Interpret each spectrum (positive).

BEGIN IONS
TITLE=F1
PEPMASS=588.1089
136.0610 100 C5H6N5+
588.1078 40 C17H28N5O14P2+ (precursor)
348.0707 17
428.0331 16
542.0631 8 C15H22N5O13P2+ loss of C2H6O
524.0505 7
97.0309 7
137.0619 5
178.0753 4
END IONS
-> Tentatively CCOC1OC(COP(=O)(O)OP(=O)(O)OCC2OC(n3cnc4c(N)ncnc43)C(O)C2O)C(O)C1O or a related isomer (C17H27N5O14P2, [M+H]+). Likely class: Purine nucleotides. (p = 0.66). Retention 87 s.
Structure candidates for C17H27N5O14P2 [M+H]+, most likely first: CCOC1OC(COP(=O)(O)OP(=O)(O)OCC2OC(n3cnc4c(N)ncnc43)C(O)C2O)C(O)C1O 0.66 | something else 0.34

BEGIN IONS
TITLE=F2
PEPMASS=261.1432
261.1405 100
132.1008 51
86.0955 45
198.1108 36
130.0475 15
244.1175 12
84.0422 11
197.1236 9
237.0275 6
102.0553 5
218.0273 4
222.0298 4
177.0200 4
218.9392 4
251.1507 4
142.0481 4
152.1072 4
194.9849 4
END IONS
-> Neutral losses: C5H7NO3 to 132.1008. Candidate ion formulas, none certain: C11H21N2O5+, score 0.92. The first would be C11H20N2O5 as [M+H]+. If C11H21N2O5+: main product ions: 244.1175 C11H18NO5+, 198.1108 C10H16NO3+, 142.0481 C6H8NO3+, 132.1008 C6H14NO2+, 102.0553 C4H8NO2+, 86.0955 C5H12N+. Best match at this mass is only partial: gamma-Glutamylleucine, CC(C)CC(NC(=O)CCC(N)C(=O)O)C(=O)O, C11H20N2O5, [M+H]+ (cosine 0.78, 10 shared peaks). Retention 108 s.

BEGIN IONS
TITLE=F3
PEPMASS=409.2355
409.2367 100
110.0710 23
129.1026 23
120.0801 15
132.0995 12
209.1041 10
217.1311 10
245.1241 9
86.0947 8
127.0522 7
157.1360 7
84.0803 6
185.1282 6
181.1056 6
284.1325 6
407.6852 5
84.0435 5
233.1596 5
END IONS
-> Low-mass fragments fit 120.0801 C8H10N+, 84.0803 C5H10N+, 84.0435 C4H6NO+. Often a marker: 120.0801 (phenylalanine immonium), 84.0803 (lysine or pipecolate immonium), 84.0435 (glutamate or glutamine fragment); isomers are possible. Retention 125 s.

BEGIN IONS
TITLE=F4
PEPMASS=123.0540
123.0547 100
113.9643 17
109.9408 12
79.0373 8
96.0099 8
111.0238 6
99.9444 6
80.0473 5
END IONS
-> Best ion formula, uncertain: C6H7N2O+. The call may need more than this one scan. Retention 120 s.

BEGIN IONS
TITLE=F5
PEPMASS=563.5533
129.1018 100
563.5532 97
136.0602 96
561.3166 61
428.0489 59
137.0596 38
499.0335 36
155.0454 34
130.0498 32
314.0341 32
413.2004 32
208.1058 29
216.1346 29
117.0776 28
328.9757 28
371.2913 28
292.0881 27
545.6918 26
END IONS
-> Low-mass fragments fit 130.0498 C5H8NO3+, 129.1018 C6H13N2O+. Retention 107 s.

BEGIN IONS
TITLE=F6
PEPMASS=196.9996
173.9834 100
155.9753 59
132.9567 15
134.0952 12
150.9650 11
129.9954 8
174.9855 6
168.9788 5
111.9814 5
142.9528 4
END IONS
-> Likely inorganic or metal-containing ion. (p = 0.80). Retention 103 s.

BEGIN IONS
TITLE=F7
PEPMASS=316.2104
316.2108 100 C16H30NO5+ (precursor)
216.1218 23 C10H18NO4+
159.0646 14 C7H11O4+
176.0891 11
265.8829 4
147.1036 3 C10H13N+•
120.0803 3 C8H10N+
177.0927 3
302.1116 3
157.0937 3
255.1080 2
291.1076 2
187.0204 2
172.9518 2
256.9420 2
287.1259 2
297.1568 2
310.1842 2
END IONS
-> Ion C16H30NO5+, likely [M+H]+ of C16H29NO5; structure open. This scan alone may not settle the call. (p = 0.76). Retention 111 s.
Structure candidates for C16H29NO5 [M+H]+, most likely first: COC(=O)CCC(=O)OCCN1C(C)(C)CC(O)CC1(C)C 0.28 | C=C(CC(=O)OC)OOCCN1C(C)(C)CC(O)CC1(C)C 0.15 | something else 0.57

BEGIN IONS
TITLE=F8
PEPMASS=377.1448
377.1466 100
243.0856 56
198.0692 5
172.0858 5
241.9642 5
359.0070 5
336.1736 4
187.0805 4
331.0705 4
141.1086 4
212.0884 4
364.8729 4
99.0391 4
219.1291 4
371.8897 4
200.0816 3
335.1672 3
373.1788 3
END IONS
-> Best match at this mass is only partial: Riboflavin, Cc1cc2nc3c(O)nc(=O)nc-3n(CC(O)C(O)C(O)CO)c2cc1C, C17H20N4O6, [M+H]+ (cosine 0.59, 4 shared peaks). Retention 117 s.

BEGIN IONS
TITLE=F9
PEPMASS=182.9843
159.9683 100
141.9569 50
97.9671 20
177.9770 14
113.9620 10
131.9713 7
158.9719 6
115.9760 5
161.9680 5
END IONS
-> Likely inorganic or metal-containing ion. (p = 0.80). Retention 89 s.

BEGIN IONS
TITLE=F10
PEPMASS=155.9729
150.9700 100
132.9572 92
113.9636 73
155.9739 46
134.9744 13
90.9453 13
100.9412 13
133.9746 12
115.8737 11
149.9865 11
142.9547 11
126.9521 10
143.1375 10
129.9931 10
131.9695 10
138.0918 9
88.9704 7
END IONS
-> Likely inorganic or metal-containing ion. (p = 0.80). Retention 112 s.

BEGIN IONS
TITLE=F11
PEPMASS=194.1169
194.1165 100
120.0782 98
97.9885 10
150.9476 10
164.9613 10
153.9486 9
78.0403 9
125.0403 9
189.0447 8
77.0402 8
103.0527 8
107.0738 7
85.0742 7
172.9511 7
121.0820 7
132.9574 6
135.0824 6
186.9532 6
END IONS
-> The ion is C11H16NO2+. Retention 121 s.

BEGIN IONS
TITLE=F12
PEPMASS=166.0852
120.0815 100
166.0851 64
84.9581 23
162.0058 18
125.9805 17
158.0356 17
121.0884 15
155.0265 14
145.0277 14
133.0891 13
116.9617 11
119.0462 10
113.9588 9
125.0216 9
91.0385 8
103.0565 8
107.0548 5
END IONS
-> Ion C9H12NO2+, likely [M+H]+ of C9H11NO2; structure open. Retention 98 s.

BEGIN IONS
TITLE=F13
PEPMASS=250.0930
136.0610 100 C5H6N5+
250.0913 81 C10H12N5O3+ (precursor)
119.0338 8 C5H3N4+
136.1063 5
203.9419 4
END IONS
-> Ion C10H12N5O3+, likely [M+H]+ of C10H11N5O3; structure open. This scan alone may not settle the call. (p = 0.72). Retention 97 s.

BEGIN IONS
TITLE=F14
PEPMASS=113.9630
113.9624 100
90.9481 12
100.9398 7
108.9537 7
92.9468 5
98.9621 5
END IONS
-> Reads as iron adduct ion (FeC2H4NO+). This scan alone may not settle the call. (p = 0.90). Retention 101 s.

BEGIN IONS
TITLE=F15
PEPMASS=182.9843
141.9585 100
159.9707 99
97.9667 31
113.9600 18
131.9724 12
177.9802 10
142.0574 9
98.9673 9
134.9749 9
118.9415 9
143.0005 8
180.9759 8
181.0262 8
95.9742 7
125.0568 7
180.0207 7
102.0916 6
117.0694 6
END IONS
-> Likely inorganic or metal-containing ion. (p = 0.80). Retention 112 s.

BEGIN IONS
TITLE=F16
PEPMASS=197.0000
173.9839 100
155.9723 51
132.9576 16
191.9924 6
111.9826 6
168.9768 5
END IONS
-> Likely inorganic or metal-containing ion. (p = 0.80). Retention 64 s.

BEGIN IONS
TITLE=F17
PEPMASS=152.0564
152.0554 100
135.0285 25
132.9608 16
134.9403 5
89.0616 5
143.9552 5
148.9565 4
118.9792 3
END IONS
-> The ion is C5H6N5O+. This scan alone may not settle the call. Retention 69 s.

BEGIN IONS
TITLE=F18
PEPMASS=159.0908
159.0907 100 C10H11N2+ (precursor)
132.0789 28 C9H10N+ loss of HCN
98.9738 13
153.0108 5
141.9599 3
97.9701 3
130.0636 3 C9H8N+ loss of CH3N
81.0692 3 C6H9+ loss of C4H2N2
116.9837 3
142.0581 3
91.0510 2
152.9741 2
115.0514 2
134.9961 2
117.0588 2
84.0768 2
133.9857 2
133.0820 2
END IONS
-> Best ion formula, uncertain: C10H11N2+. (p = 0.68). Retention 103 s.

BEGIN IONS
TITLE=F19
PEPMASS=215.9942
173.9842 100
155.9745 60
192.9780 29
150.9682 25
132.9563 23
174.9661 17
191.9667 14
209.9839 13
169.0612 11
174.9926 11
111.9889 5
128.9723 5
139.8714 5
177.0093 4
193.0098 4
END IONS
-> Likely inorganic or metal-containing ion. (p = 0.80). Retention 71 s.

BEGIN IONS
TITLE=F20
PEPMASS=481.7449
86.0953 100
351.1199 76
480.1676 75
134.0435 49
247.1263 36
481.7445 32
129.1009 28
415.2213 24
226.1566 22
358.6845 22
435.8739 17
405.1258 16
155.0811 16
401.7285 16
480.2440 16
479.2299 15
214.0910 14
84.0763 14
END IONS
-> Low-mass fragments fit 86.0953 C5H12N+. Often a marker: 86.0953 (leucine or isoleucine immonium); isomers are possible. Retention 123 s.

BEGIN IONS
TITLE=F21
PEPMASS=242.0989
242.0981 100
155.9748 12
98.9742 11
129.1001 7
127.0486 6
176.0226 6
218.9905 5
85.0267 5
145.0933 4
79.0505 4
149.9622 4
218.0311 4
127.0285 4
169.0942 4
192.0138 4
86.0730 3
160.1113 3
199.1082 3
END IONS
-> The ion is C9H17NNaO5+. This ion alone may not settle the call. Retention 98 s.

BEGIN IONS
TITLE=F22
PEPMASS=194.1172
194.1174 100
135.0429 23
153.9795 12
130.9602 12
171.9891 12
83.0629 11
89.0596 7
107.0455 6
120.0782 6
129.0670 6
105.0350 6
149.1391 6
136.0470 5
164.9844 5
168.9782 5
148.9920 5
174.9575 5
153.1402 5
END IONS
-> Best ion formula, uncertain: C11H16NO2+. Retention 94 s.

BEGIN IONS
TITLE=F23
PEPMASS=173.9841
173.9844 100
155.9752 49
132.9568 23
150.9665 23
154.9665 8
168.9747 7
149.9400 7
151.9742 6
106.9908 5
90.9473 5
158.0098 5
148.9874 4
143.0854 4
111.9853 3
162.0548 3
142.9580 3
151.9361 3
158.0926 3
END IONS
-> Likely inorganic or metal-containing ion. (p = 0.80). Retention 92 s.

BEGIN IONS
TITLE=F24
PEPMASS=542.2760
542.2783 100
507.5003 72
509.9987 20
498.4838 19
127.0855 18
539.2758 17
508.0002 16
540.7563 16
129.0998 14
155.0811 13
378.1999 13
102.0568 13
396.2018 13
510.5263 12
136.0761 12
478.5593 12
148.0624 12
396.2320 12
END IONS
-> Unknown. Retention 110 s.

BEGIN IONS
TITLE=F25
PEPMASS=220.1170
220.1170 100 C9H18NO5+ (precursor)
202.1070 22 C9H16NO4+ loss of H2O
90.0539 18 C3H8NO2+
184.0948 10 C9H14NO3+ loss of 2 H2O
116.0317 4
124.0763 3
103.0733 3
85.0650 2 C5H9O+
195.0162 2
142.0844 2 C7H12NO2+ loss of C2H6O3
125.0780 2
98.9734 2
91.0550 2
160.0938 1
172.0960 1 C8H14NO3+ loss of CH4O2
131.0681 1
120.0780 1
130.0655 1
END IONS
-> Likely pantothenic acid, CC(C)(CO)C(O)C(=O)NCCC(=O)O (C9H17NO5, [M+H]+). (p = 0.89). Retention 98 s.
Structure candidates for C9H17NO5 [M+H]+, most likely first: pantothenic acid, CC(C)(CO)C(O)C(=O)NCCC(=O)O 0.89 | something else 0.11

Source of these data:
Organism or sample type: Mus musculus
Instrument: maXis
Dataset: CalTech murine model autism study
Accession: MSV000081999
